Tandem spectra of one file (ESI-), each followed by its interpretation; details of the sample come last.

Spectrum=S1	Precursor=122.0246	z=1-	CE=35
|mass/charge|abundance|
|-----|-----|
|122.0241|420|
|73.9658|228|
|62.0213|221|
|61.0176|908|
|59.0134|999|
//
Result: Best ion formula, uncertain: C6H4NO2-. This scan alone may not settle the call. tR 6.4 min.

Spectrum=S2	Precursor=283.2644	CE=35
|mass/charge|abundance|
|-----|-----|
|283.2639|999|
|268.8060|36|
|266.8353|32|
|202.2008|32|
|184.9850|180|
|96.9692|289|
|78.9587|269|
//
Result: Best ion formula, uncertain: C18H35O2-. tR 6.4 min.

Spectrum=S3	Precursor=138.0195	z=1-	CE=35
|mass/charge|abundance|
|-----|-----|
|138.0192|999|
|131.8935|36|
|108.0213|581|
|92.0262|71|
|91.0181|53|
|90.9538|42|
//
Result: Likely formula C6H5NO3 ([M-H]-, ion C6H4NO3-). tR 6.4 min.

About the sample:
Organism or sample type: Vibrio cholerae
Instrument: Thermo Fusion Orbitrap
Method: hilic neg
Material: bacterial cells
Strain: N16961 background
This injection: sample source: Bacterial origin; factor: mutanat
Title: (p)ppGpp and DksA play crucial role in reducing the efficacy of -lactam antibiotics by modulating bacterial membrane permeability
